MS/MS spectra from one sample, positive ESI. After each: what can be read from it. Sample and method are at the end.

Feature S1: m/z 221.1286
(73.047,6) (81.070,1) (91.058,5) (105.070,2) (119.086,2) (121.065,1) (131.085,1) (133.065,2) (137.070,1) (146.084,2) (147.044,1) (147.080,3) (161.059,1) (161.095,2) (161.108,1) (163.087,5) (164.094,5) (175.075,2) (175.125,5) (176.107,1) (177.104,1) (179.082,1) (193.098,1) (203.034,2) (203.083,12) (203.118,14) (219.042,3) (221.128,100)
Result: Ion formula probably C12H17N2O2+. RT = 1.4 min

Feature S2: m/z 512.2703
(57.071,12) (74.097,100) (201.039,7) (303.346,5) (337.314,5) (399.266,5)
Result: Ranked ion formulas (unconfirmed): C22H42NO12+ (score 0.53, explains 56%). Assuming C22H42NO12+: main product ions: 201.039 C8H9O6+, 57.071 C4H9+. RT = 2.5 min

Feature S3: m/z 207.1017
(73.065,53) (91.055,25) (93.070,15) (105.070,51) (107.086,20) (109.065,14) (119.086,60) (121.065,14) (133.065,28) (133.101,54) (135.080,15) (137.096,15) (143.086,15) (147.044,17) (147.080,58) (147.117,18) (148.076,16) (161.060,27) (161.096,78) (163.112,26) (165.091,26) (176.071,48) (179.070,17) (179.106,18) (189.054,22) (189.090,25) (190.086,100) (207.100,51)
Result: Losses from the precursor: CH2O2 to 161.096, C2H6O to 161.060, C2H4O2 to 147.080, C2H2O3 to 133.101. Small ions: 163.112 C11H15O+, 148.076 C9H10NO+, 147.080 C10H11O+, 143.086 C11H11+, 137.096 C9H13O+, 135.080 C9H11O+, 133.101 C10H13+, 133.065 C9H9O+, 121.065 C8H9O+, 119.086 C9H11+, 109.065 C7H9O+, 107.086 C8H11+, 105.070 C8H9+, 93.070 C7H9+, 91.055 C7H7+, 73.065 C4H9O+. Commonly read as 91.055 (benzyl or tropylium), though other structures fit. RT = 3.7 min

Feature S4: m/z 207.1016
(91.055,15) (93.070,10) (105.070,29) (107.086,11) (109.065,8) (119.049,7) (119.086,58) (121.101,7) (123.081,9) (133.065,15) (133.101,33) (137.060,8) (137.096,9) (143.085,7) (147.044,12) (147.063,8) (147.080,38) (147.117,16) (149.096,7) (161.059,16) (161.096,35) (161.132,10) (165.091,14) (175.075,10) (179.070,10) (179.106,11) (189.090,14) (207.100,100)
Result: Losses from the precursor: C2H2O to 165.091, CH2O2 to 161.096, C2H6O to 161.059, C2H2O3 to 133.101. Small ions: 149.096 C10H13O+, 147.117 C11H15+, 133.101 C10H13+, 123.081 C8H11O+, 121.101 C9H13+, 119.086 C9H11+, 109.065 C7H9O+, 107.086 C8H11+, 105.070 C8H9+, 93.070 C7H9+, 91.055 C7H7+. Commonly read as 91.055 (benzyl or tropylium), though other structures fit. RT = 4.3 min

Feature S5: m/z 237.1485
(93.070,30) [C7H9+ (loss of C7H12O3)] (105.070,27) [C8H9+ (loss of C6H12O3)] (107.086,43) [C8H11+ (loss of C6H10O3)] (117.070,23) [C9H9+ (loss of C5H12O3)] (119.085,29) [C9H11+ (loss of C5H10O3)] (121.065,37) [C8H9O+ (loss of C6H12O2)] (121.101,35) [C9H13+ (loss of C5H8O3)] (131.086,43) [C10H11+ (loss of C4H10O3)] (133.101,31) [C10H13+ (loss of C4H8O3)] (135.080,60) [C9H11O+ (loss of C5H10O2)] (135.117,23) [C10H15+ (loss of C4H6O3)] (145.102,27) [C11H13+ (loss of C3H8O3)] (149.060,28) [C9H9O2+ (loss of C5H12O)] (149.096,75) [C10H13O+ (loss of C4H8O2)] (159.080,27) [C11H11O+ (loss of C3H10O2)] (159.117,27) [C12H15+ (loss of C2H6O3)] (163.076,42) [C10H11O2+ (loss of C4H10O)] (163.112,33) [C11H15O+ (loss of C3H6O2)] (173.133,25) [C13H17+ (loss of CH2O2 + H2O)] (177.055,21) (177.091,100) [C11H13O2+ (loss of C3H8O)] (177.127,31) [C12H17O+ (loss of C2H4O2)] (191.106,39) [C12H15O2+ (loss of C2H6O)] (191.143,34) [C13H19O+ (loss of CH2O2)] (205.085,35) (219.100,27) (219.137,40) (237.146,37)
Result: C14H21O3+; most likely C14H20O3 as [M+H]+. No structure assigned. Confidence 0.80. RT = 6.5 min.
Ranked candidates for C14H20O3 [M+H]+: 17% CC(=O)C=C(C)C12OOC(C=C1C)CC2(C)C; 4% foedanolide, CCCCC1C(=O)C(C)=C(C)C12CCC(=O)O2; 79% none of these

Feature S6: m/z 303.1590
(145.101,43) [C11H13+ (loss of C7H10O4)] (157.102,70) [C12H13+ (loss of C6H10O4)] (159.080,40) [C11H11O+ (loss of C7H12O3)] (169.101,48) [C13H13+ (loss of C5H10O4)] (171.117,57) [C13H15+ (loss of C5H8O4)] (173.096,66) [C12H13O+ (loss of C6H10O3)] (183.117,48) [C14H15+ (loss of C4H8O4)] (187.112,48) [C13H15O+ (loss of C5H8O3)] (197.097,53) [C14H13O+ (loss of C4H10O3)] (197.132,63) (199.112,42) [C14H15O+ (loss of C4H8O3)] (201.091,57) [C13H13O2+ (loss of C5H10O2)] (201.127,42) (211.113,45) [C15H15O+ (loss of C3H8O3)] (215.107,56) [C14H15O2+ (loss of C4H8O2)] (215.142,63) (223.858,52) (225.128,42) [C16H17O+ (loss of C2H6O3)] (229.084,37) (229.122,72) [C15H17O2+ (loss of C3H6O2)] (239.143,49) (243.101,52) [C15H15O3+ (loss of C3H8O)] (243.137,71) (257.118,63) [C16H17O3+ (loss of C2H6O)] (257.153,98) (285.113,45) (285.148,66) (303.159,100) [precursor]
Result: Ion formula C18H23O4+; adduct and structure open. Confidence 0.99. RT = 5.4 min

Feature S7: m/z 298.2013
(56.963,6) (70.066,9) [C4H8N+] (74.097,19) [C4H12N+] (81.070,9) [C6H9+] (82.066,6) [C5H8N+] (83.086,8) [C6H11+] (88.040,7) [C3H6NO2+] (95.050,6) [C6H7O+] (95.086,7) [C7H11+] (98.061,7) [C5H8NO+] (105.070,9) [C8H9+ (loss of C8H19NO4)] (126.055,25) [C6H8NO2+ (loss of C10H20O2)] (168.102,15) [C9H14NO2+ (loss of C7H14O2)] (181.799,6) (186.112,29) [C9H16NO3+ (loss of C7H12O)] (192.103,6) (219.816,7) (219.837,13) (238.076,5) (238.144,9) [C13H20NO3+ (loss of C3H8O)] (252.124,6) (262.070,6) (280.082,10) (280.115,11) (280.160,7) (280.191,21) [C16H26NO3+ (loss of H2O)] (298.202,100) [precursor]
Result: C16H28NO4+; most likely C16H27NO4 as [M+H]+. No structure assigned. Confidence 0.85. RT = 1.5 min.
Ranked candidates for C16H27NO4 [M+H]+: 16% 3-oxo-C12 homoserine lactone, CCCCCCCCCC(=O)CC(=O)NC1CCOC1=O; 7% penicillenol A2, CCCCCCC(C)C(O)=C1C(=O)C(C(C)O)N(C)C1=O; 6% CCCCCCCCCC(O)=C1C(=O)NC(CCO)C1=O; 71% none of these

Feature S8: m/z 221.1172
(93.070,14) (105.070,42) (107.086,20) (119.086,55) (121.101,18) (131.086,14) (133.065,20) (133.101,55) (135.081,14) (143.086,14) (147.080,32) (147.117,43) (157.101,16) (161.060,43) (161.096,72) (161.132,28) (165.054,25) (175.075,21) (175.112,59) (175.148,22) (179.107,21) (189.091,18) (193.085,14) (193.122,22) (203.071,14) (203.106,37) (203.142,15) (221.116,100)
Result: Losses from the precursor: H2O to 203.106, CH2O2 to 175.112, C2H4O2 to 161.096, C2H2O3 to 147.117. Small ions: 157.101 C12H13+, 147.117 C11H15+, 143.086 C11H11+, 133.101 C10H13+, 133.065 C9H9O+, 131.086 C10H11+, 121.101 C9H13+, 119.086 C9H11+, 107.086 C8H11+, 105.070 C8H9+, 93.070 C7H9+. RT = 6.2 min

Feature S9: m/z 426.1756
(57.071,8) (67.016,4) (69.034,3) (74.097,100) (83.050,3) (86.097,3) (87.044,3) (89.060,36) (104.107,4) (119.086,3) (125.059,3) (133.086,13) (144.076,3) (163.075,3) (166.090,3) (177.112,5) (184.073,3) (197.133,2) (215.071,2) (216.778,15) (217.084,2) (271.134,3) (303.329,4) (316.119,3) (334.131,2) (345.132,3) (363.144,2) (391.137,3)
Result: Small ions: 133.086 C6H13O3+, 89.060 C4H9O2+, 74.097 C4H12N+. Commonly read as 89.060 (polyethylene glycol unit), though other structures fit. RT = 4.5 min

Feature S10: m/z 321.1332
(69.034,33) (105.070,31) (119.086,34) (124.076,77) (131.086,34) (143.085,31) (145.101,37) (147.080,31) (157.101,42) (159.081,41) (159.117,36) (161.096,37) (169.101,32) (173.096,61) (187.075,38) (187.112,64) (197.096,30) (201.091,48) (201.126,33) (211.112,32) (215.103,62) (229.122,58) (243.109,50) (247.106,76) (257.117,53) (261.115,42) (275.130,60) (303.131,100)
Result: Losses from the precursor: CH2O2 to 275.130, CH2O2 + H2O to 257.117, C6H10O5 to 159.081, C6H8O6 to 145.101. Small ions: 159.117 C12H15+, 157.101 C12H13+, 145.101 C11H13+, 131.086 C10H11+, 124.076 C7H10NO+, 119.086 C9H11+, 105.070 C8H9+. RT = 3.9 min

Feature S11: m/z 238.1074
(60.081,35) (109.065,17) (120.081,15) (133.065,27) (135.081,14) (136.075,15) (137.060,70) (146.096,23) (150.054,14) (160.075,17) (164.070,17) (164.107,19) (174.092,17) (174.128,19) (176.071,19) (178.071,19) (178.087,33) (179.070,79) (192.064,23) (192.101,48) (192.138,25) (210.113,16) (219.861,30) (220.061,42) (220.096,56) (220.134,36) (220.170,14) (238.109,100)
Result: Ion formula probably C12H16NO4+. RT = 1.9 min

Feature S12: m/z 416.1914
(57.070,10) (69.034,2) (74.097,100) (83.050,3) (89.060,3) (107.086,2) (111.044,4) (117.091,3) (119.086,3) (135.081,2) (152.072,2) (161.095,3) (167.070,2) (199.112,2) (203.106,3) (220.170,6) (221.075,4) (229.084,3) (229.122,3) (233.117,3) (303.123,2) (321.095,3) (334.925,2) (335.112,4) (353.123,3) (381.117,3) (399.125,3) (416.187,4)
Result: Small ions: 74.097 C4H12N+, 57.070 C4H9+. RT = 4.0 min

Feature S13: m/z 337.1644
(74.097,75) (107.086,83) [C8H11+] (109.065,70) [C7H9O+] (119.086,69) [C9H11+] (135.081,80) [C9H11O+] (143.085,70) [C11H11+ (loss of C7H14O6)] (145.101,73) [C11H13+ (loss of C7H12O6)] (157.102,85) [C12H13+ (loss of C6H12O6)] (159.117,75) [C12H15+ (loss of C6H10O6)] (171.117,80) [C13H15+ (loss of C5H10O6)] (173.096,100) [C12H13O+ (loss of C6H12O5)] (175.075,69) [C11H11O2+ (loss of C7H14O4)] (185.132,69) [C14H17+ (loss of C4H8O6)] (187.111,71) (189.092,86) [C12H13O2+ (loss of C6H12O4)] (199.112,79) [C14H15O+ (loss of C4H10O5)] (203.107,77) [C13H15O2+ (loss of C5H10O4)] (213.127,76) (217.086,97) [C13H13O3+ (loss of C5H12O3)] (217.123,93) [C14H17O2+ (loss of C4H8O4)] (231.101,90) (231.138,98) [C15H19O2+ (loss of C3H6O4)] (245.117,84) (245.152,71) (259.133,98) [C16H19O3+ (loss of C2H6O3)] (273.148,79) (319.227,75) (337.168,82) [precursor]
Result: C18H25O6+; most likely C18H24O6 as [M+H]+. No structure assigned. Confidence 0.86. RT = 6.0 min

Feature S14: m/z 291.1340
(74.097,3) [C4H12N+] (83.050,4) [C5H7O+] (95.050,4) [C6H7O+ (loss of C9H12N2O3)] (98.060,3) [C5H8NO+ (loss of C10H11NO3)] (105.070,4) [C8H9+ (loss of C7H10N2O4)] (111.044,5) [C6H7O2+ (loss of C9H12N2O2)] (117.070,4) [C9H9+ (loss of C6H10N2O4)] (118.086,3) [C5H12NO2+ (loss of C10H7NO2)] (126.056,5) [C6H8NO2+ (loss of C9H11NO2)] (135.068,3) [C8H9NO+•] (136.076,3) [C8H10NO+ (loss of C7H9NO3)] (138.055,5) [C7H8NO2+ (loss of C8H11NO2)] (139.058,5) (160.075,4) [C10H10NO+ (loss of C5H9NO3)] (177.102,5) [C10H13N2O+ (loss of C5H6O3)] (245.089,4) (245.126,4) (246.114,3) (246.147,3) (247.145,3) [C14H19N2O2+ (loss of CO2)] (247.180,5) (255.076,3) (273.086,10) (273.123,23) [C15H17N2O3+ (loss of H2O)] (273.156,4) (274.106,3) (274.144,4) (291.135,100) [precursor]
Result: C15H19N2O4+; most likely C15H18N2O4 as [M+H]+. No structure assigned. Confidence 0.80. RT = 1.5 min

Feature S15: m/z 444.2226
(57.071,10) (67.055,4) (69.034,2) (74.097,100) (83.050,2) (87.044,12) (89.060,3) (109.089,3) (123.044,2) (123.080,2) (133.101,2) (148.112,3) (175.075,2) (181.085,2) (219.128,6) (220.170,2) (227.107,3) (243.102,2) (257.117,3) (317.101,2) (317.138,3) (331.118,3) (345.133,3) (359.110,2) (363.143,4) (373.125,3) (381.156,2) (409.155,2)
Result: Small ions: 87.044 C4H7O2+, 74.097 C4H12N+. RT = 4.1 min

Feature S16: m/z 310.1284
(74.097,77) [C4H12N+] (95.086,62) [C7H11+] (105.070,31) [C8H9+] (107.086,26) [C8H11+] (124.040,100) [C6H6NO2+ (loss of C9H14O4)] (124.076,27) [C7H10NO+ (loss of C8H10O5)] (162.091,32) [C10H12NO+ (loss of C5H8O5)] (176.108,33) [C11H14NO+ (loss of C4H6O5)] (190.087,29) [C11H12NO2+ (loss of C4H8O4)] (200.108,31) [C13H14NO+ (loss of C2H6O5)] (204.103,38) [C12H14NO2+ (loss of C3H6O4)] (218.084,33) (218.116,58) (232.098,37) [C13H14NO3+ (loss of C2H6O3)] (232.170,31) (246.114,61) [C14H16NO3+ (loss of CH2O2 + H2O)] (250.106,35) (250.131,38) (250.181,37) (264.124,71) [C14H18NO4+ (loss of CH2O2)] (264.195,28) (274.108,29) [C15H16NO4+ (loss of 2 H2O)] (278.104,34) [C14H16NO5+ (loss of CH4O)] (278.175,46) (292.081,29) (292.119,84) [C15H18NO5+ (loss of H2O)] (292.155,28) (310.127,52) [precursor]
Result: C15H20NO6+; most likely C15H19NO6 as [M+H]+. No structure assigned. Confidence 0.88. RT = 3.3 min

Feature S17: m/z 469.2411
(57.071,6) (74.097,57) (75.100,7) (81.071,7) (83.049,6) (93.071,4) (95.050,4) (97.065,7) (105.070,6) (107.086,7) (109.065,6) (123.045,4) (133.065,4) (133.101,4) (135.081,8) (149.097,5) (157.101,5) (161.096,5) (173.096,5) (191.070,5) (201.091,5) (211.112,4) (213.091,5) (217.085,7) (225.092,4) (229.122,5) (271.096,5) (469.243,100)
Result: Ion formula C22H38NaO9+; adduct and structure open. Another ion of the same compound would help confirm this. RT = 6.1 min

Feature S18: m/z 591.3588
(55.996,3) (66.046,4) (74.097,9) (86.119,4) (87.045,10) [C4H7O2+] (89.060,100) [C4H9O2+] (95.049,4) [C6H7O+] (123.081,4) (133.086,29) [C6H13O3+] (170.807,4) (177.112,5) [C8H17O4+] (212.918,3) (216.763,10) (216.788,18) (303.322,7) (334.995,4) (367.907,4) (377.219,4) (418.246,4) (494.409,4)
Result: [M+H]+ of C26H54O14; best candidate, uncertain: HO-PEG13-OH, OCCOCCOCCOCCOCCOCCOCCOCCOCCOCCOCCOCCOCCO. Another ion of the same compound would help confirm this. Confidence 0.57. RT = 3.9 min

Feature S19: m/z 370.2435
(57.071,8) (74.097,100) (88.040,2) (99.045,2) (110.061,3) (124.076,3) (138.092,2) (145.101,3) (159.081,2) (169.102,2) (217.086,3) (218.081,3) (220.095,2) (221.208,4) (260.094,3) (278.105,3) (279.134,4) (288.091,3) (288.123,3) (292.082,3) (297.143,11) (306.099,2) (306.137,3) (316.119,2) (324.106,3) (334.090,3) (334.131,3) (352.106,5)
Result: Small ions: 74.097 C4H12N+. Ranked ion formulas (unconfirmed): C16H36NO8+ (score 0.26, explains 36%). RT = 2.2 min

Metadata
Source given for the study: environmental samples
Mass spectrometer: Q Exactive HF
Preparation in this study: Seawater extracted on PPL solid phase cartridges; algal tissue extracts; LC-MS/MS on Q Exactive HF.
Material: seawater dissolved organic matter
Setting: kelp forest site 2
Extract: PPL solid phase extraction
Water position: Benthos
Data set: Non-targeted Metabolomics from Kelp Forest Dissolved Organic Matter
